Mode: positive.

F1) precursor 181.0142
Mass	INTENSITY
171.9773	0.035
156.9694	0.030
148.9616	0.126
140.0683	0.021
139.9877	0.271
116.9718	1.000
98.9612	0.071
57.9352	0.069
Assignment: Likely inorganic or metal-containing ion. Estimated probability 0.80. Observed at 8.3 min.

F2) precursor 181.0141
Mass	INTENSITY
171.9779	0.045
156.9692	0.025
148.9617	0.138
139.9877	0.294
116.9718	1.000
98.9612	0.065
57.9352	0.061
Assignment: Likely inorganic or metal-containing ion. Estimated probability 0.80. Observed at 8.9 min.

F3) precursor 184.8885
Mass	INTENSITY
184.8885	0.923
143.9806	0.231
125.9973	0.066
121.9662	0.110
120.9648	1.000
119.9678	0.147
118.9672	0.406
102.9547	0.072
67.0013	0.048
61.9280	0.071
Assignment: Likely inorganic or metal-containing ion. Estimated probability 0.80. Observed at 8.8 min.

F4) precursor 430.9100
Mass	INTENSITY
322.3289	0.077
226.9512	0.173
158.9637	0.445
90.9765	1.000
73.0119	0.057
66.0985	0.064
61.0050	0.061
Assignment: Likely inorganic or metal-containing ion. Estimated probability 0.80. Observed at 8.6 min.

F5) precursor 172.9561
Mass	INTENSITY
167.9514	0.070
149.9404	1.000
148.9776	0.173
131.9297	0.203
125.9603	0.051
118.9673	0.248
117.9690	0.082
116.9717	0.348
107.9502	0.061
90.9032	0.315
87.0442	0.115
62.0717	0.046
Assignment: Likely inorganic or metal-containing ion. Estimated probability 0.80. Observed at 9.0 min.

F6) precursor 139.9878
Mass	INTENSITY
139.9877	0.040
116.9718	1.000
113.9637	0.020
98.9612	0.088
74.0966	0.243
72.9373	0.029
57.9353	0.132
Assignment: Likely inorganic or metal-containing ion. This scan alone may not settle the call. Estimated probability 0.78. Observed at 8.4 min.

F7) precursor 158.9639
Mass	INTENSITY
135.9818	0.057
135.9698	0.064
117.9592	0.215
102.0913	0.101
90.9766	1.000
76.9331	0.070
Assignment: Likely inorganic or metal-containing ion. Estimated probability 0.80. Observed at 8.8 min.

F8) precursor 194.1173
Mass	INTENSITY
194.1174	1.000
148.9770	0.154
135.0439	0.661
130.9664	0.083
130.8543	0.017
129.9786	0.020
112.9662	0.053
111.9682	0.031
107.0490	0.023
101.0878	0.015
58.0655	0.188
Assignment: C11H16NO2+; most likely C11H16NO2 as [M]+. No structure assigned. Estimated probability 0.73. Observed at 8.8 min.
Possible structures for C11H16NO2 [M]+ (probability): (4-carboxyphenyl)methyl-trimethylazanium, C[N+](C)(C)Cc1ccc(C(=O)O)cc1: 53%; other: 47%
Peak assignments: 58.0655: C3H8N+; 135.0439: C8H7O2+ loss of C3H9N; 194.1174: C11H16NO2+ precursor

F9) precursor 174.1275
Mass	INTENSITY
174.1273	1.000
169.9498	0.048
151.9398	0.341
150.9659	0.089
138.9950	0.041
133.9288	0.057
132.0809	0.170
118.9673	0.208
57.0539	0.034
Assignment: Best ion formula, uncertain: C12H16N+. This scan alone may not settle the call. Observed at 8.6 min.

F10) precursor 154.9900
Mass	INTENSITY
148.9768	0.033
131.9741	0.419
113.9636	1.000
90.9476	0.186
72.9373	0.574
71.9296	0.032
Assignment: Likely inorganic or metal-containing ion. Estimated probability 0.80. Observed at 9.0 min.

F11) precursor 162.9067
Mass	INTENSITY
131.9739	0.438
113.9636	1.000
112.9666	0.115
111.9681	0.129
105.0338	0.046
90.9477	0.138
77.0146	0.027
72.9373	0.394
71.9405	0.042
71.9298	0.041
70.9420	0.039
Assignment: Likely inorganic or metal-containing ion. Estimated probability 0.80. Observed at 8.8 min.

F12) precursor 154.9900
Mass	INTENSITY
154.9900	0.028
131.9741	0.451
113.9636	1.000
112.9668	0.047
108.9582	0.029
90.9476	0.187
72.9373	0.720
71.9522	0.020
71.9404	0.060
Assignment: Likely inorganic or metal-containing ion. Estimated probability 0.80. Observed at 8.3 min.

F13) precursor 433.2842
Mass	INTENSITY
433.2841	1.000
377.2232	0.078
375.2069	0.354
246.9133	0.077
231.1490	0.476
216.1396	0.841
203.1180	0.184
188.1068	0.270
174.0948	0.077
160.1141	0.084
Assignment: Ion formula C28H37N2O2+; adduct and structure open. Class: Quinolines and derivatives. Estimated probability 0.99. Observed at 8.6 min.
Peak assignments: 188.1068: C12H14NO+; 203.1180: C12H15N2O+; 231.1490: C14H19N2O+; 375.2069: C24H27N2O2+ loss of C4H10; 377.2232: C24H29N2O2+ loss of C4H8; 433.2841: C28H37N2O2+ precursor

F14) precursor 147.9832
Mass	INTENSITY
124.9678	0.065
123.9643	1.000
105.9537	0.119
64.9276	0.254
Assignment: Likely inorganic or metal-containing ion. Estimated probability 0.80. Observed at 8.4 min.

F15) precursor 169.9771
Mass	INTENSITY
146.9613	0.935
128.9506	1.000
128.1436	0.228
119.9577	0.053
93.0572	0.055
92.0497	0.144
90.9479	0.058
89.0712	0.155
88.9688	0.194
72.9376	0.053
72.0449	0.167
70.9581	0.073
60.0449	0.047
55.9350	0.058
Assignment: Likely inorganic or metal-containing ion. Estimated probability 0.80. Observed at 8.3 min.

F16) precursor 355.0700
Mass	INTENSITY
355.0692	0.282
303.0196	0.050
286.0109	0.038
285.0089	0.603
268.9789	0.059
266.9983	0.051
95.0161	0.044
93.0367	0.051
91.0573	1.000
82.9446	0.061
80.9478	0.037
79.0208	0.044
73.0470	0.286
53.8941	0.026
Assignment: Likely siloxane background ion. Estimated probability 0.95. Observed at 8.2 min.

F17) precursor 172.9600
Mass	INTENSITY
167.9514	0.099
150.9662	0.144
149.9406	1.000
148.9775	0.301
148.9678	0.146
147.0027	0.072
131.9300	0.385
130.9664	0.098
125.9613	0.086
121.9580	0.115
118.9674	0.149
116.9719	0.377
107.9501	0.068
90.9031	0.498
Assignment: Likely inorganic or metal-containing ion. Estimated probability 0.80. Observed at 8.5 min.

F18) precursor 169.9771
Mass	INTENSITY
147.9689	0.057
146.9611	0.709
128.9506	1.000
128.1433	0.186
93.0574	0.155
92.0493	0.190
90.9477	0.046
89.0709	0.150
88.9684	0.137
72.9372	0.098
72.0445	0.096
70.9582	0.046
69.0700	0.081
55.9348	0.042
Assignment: Likely inorganic or metal-containing ion. Estimated probability 0.80. Observed at 9.0 min.

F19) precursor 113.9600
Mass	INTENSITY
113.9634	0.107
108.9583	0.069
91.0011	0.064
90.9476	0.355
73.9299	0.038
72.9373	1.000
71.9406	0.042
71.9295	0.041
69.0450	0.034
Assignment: Likely inorganic or metal-containing ion. Estimated probability 0.80. Observed at 8.5 min.

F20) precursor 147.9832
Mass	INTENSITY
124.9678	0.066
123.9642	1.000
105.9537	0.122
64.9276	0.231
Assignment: Likely inorganic or metal-containing ion. Estimated probability 0.80. Observed at 8.9 min.

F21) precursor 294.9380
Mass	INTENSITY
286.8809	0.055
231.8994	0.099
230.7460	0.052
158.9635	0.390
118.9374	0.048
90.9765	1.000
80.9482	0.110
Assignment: Likely inorganic or metal-containing ion. Estimated probability 0.80. Observed at 8.9 min.

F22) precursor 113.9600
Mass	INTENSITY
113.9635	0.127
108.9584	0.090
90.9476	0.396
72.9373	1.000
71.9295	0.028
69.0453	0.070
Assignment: Likely inorganic or metal-containing ion. Estimated probability 0.80. Observed at 8.9 min.

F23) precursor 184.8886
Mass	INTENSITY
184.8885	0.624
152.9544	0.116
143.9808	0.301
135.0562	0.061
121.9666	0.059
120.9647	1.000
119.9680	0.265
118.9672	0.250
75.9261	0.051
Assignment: Likely inorganic or metal-containing ion. Estimated probability 0.80. Observed at 8.5 min.

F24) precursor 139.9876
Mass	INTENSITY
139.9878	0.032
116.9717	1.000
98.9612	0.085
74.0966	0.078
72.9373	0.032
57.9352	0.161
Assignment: Likely inorganic or metal-containing ion. This scan alone may not settle the call. Estimated probability 0.78. Observed at 8.9 min.

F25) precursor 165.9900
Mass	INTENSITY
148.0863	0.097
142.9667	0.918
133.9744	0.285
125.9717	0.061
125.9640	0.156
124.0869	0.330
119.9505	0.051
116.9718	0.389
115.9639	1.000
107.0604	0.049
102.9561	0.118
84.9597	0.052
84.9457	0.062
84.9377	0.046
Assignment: Likely inorganic or metal-containing ion. Estimated probability 0.80. Observed at 8.5 min.

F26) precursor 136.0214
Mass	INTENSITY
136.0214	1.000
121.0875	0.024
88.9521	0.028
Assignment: Best ion formula, uncertain: C7H6NS+. This scan alone may not settle the call. Observed at 8.4 min.

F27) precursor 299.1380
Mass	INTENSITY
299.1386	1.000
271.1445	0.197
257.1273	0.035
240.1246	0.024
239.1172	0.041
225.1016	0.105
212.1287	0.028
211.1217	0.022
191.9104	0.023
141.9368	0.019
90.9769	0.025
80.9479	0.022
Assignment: C17H19N2O3+; most likely C17H18N2O3 as [M+H]+. No structure assigned. This scan alone may not settle the call. Estimated probability 0.79. Observed at 8.8 min.
Possible structures for C17H18N2O3 [M+H]+ (probability): COC(=O)C1CCC2CCC(c3ccc(C#N)cc3)C(=O)N21: 5%; methyl 1-(8-formylquinolin-6-yl)piperidine-2-carboxylate, COC(=O)C1CCCCN1c1cc(C=O)c2ncccc2c1: 3%; COC(=O)Cc1ccc(-n2nc(C)c3c2CCCC3=O)cc1: 3%; other: 89%
Peak assignments: 225.1016: C14H13N2O+ loss of C3H6O2; 239.1172: C15H15N2O+ loss of C2H4O2; 240.1246: C15H16N2O+•; 257.1273: C15H17N2O2+ loss of C2H2O; 271.1445: C16H19N2O2+ loss of CO; 299.1386: C17H19N2O3+ precursor

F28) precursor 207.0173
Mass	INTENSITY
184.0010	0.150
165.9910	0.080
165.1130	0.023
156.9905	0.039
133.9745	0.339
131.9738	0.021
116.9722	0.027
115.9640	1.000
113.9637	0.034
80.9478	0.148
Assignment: Likely inorganic or metal-containing ion. This scan alone may not settle the call. Estimated probability 0.78. Observed at 8.4 min.

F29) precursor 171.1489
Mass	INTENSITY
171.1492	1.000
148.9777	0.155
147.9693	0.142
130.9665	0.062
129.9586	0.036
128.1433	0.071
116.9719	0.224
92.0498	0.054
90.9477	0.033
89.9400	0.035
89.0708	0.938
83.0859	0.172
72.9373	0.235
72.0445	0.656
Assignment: Tentatively 3-Cyclohexyl-1,1-dimethylurea, CN(C)C(=O)NC1CCCCC1 (C9H18N2O, [M+H]+). Estimated probability 0.59. Observed at 8.8 min.
Possible structures for C9H18N2O [M+H]+ (probability): 3-Cyclohexyl-1,1-dimethylurea, CN(C)C(=O)NC1CCCCC1: 59%; other: 41%
Peak assignments: 72.0445: C3H6NO+ loss of C6H13N; 83.0859: C6H11+ loss of C3H8N2O; 89.0708: C3H9N2O+ loss of C6H10; 92.0498: C6H6N+ loss of C3H13NO; 128.1433: C8H18N+ loss of HNCO; 171.1492: C9H19N2O+ precursor

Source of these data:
Species: Rattus
Mass spectrometer: Q Exactive
Preparation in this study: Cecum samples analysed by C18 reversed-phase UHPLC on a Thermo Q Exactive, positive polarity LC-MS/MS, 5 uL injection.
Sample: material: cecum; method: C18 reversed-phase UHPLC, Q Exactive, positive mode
Study: SEED - Rat Cecum
Keywords: SEED, CMI, rat, cecum
